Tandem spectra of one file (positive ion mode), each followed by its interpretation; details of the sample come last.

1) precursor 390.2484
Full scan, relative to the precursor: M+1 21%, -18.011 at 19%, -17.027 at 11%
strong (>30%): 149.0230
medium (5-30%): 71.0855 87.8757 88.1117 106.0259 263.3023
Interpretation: Best ion formula, uncertain: C19H36NO7+. This ion alone may not settle the call. RT 748 s. Energy setting: 30.
Assigned peaks: m/z 149.0230 C8H5O3+; m/z 88.1117 C5H14N+; m/z 71.0855 C5H11+

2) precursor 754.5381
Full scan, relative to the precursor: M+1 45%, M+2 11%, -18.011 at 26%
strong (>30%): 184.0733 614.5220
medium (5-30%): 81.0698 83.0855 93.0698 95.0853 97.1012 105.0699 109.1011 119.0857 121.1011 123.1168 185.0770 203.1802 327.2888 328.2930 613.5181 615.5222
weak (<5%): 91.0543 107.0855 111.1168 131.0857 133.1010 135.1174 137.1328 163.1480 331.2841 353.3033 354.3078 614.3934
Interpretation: The ion is C42H77NO8P+. RT 749 s. Energy setting: 30.

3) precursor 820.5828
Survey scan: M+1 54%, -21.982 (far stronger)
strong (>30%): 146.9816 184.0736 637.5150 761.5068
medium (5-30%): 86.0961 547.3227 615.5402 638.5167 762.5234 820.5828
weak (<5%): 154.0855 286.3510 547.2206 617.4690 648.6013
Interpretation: The ion is C47H83NO8P+. Likely class: Glycerophospholipids. This scan alone may not settle the call. RT 749 s. Energy setting: 30.
Assigned peaks: m/z 820.5828 precursor; m/z 637.5150 C35H74O7P+; m/z 617.4690 C38H66O4P+; m/z 184.0736 C5H15NO4P+; m/z 154.0855 C8H12NO2+; m/z 86.0961 C5H12N+

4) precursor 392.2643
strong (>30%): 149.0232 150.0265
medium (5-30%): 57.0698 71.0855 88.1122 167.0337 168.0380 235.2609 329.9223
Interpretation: Fragments with one fitting formula: 88.1122 C5H14N+, 71.0855 C5H11+, 57.0698 C4H9+. Formula: undetermined. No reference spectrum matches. The spectrum may be mixed. RT 750 s. Energy setting: 30.

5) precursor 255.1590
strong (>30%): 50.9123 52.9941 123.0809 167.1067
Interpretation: Best ion formula, uncertain: C14H23O4+. This scan alone may not settle the call. The spectrum may be mixed. RT 750 s. Energy setting: 30.
Candidates for C14H22O4 [M+H]+, with the chance of each: CC(=O)OC(CC1CC=C(C)C1(C)C)OC(C)=O (6%); Russulanorol-beta, CC1(C)CC2C3OC(O)C4(O)OC(C)(CC34)C2C1 (4%); CC1C(C)C2OC1C1C3OC(C(C)(O)C3O)C21C (4%); other (86%)
Assigned peaks: m/z 167.1067 C10H15O2+ loss of C4H8O2; m/z 123.0809 C8H11O+

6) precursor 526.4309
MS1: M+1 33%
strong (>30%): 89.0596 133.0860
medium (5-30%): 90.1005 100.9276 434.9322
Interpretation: Best ion formula, uncertain: C27H60NO8+. This scan alone may not settle the call. RT 750 s. Energy setting: 30.

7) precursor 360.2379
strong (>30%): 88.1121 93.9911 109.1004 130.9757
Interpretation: Best ion formula, uncertain: C18H34NO6+. This ion alone may not settle the call. The spectrum may be mixed. RT 750 s. Energy setting: 30.
Assigned peaks: m/z 109.1004 C8H13+; m/z 88.1121 C5H14N+

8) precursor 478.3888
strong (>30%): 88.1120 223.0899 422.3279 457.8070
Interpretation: The ion is C29H52NO4+. The spectrum may be mixed. RT 750 s. Energy setting: 30.

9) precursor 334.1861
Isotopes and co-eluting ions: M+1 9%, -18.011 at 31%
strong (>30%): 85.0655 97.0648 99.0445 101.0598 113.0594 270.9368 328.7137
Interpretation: Best ion formula, uncertain: C15H28NO7+. RT 751 s. Energy setting: 30.
Assigned peaks: m/z 113.0594 C6H9O2+; m/z 101.0598 C5H9O2+; m/z 99.0445 C5H7O2+; m/z 97.0648 C6H9O+; m/z 85.0655 C5H9O+

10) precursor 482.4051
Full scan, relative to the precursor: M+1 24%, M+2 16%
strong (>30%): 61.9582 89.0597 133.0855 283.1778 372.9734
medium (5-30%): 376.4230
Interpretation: Ion C25H56NO7+, likely [M+NH4]+ of C25H52O7; structure open. Likely class: Organooxygen compounds. This scan alone may not settle the call. RT 751 s. Energy setting: 30.
Candidates for C25H52O7 [M+NH4]+, with the chance of each: CCCCCCCCCCCCCOCCOCCOCCOCCOCCOCCO (25%); CCCCCCCCCCCC(C)OCCOCCOCCOCCOCCOCCO (in silico) (5%); other (70%)

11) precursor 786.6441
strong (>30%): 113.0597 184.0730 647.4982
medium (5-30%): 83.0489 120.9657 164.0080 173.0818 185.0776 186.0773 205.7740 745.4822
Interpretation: Fragments with one fitting formula: 173.0818 C9H9N4+, 113.0597 C6H9O2+, 83.0489 C5H7O+. Formula: undetermined. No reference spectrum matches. The spectrum may be mixed. RT 751 s. Energy setting: 30.

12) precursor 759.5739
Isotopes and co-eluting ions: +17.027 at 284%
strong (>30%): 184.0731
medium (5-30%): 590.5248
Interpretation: Best ion formula, uncertain: C42H81NO8P+. RT 752 s. Energy setting: 30.

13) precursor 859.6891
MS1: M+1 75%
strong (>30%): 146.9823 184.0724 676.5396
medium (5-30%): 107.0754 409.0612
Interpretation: A weak lead: PC 40:2, C48H92NO8P, [M+NH4]+. This scan alone may not settle the call. RT 752 s. Energy setting: 30.
Assigned peaks: m/z 184.0724 C5H15NO4P+

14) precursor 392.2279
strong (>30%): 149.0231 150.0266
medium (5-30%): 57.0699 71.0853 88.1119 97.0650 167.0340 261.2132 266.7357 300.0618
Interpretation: Best ion formula, uncertain: C18H34NO8+. This spectrum alone may not be enough to confirm it. The spectrum may be mixed. RT 753 s. Energy setting: 30.
Assigned peaks: m/z 167.0340 C8H7O4+; m/z 149.0231 C8H5O3+; m/z 97.0650 C6H9O+; m/z 71.0853 C5H11+; m/z 57.0699 C4H9+

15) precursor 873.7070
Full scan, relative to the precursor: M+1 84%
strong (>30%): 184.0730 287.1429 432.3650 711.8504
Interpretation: Best ion formula, uncertain: C49H98N2O8P+. RT 753 s. Energy setting: 30.
Assigned peaks: m/z 287.1429 C21H19O+; m/z 184.0730 C5H15NO4P+

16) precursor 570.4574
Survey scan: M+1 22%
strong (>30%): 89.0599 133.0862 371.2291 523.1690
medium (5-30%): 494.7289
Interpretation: Ion C29H64NO9+, likely [M+NH4]+ of C29H60O9; structure open. Likely class: Organooxygen compounds. This scan alone may not settle the call. RT 753 s. Energy setting: 30.
Candidates for C29H60O9 [M+NH4]+, with the chance of each: CCCCCCCCCCCCCOCCOCCOCCOCCOCCOCCOCCOCCO (29%); CC(C)CCCCCCCCCCOCCOCCOCCOCCOCCOCCOCCOCCO (4%); CCCCCCCCCCCCOCC(C)OCCOCCOCCOCCOCCOCCOCCO (3%); other (64%)
Assigned peaks: m/z 133.0862 C6H13O3+; m/z 89.0599 C4H9O2+

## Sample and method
Organism: Caenorhabditis elegans
Instrument: Thermo Orbitrap ID-X Tribrid
Study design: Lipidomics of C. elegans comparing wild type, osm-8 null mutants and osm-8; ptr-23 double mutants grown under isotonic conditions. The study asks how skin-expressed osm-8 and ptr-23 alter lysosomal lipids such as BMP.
Time: day 1 adult
Genotype: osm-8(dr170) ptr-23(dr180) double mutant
Medium: NGM plates with OP50, 51 mM NaCl
Material: whole worms (day 1 adults)
Method: positive mode lipidomics, C18
Data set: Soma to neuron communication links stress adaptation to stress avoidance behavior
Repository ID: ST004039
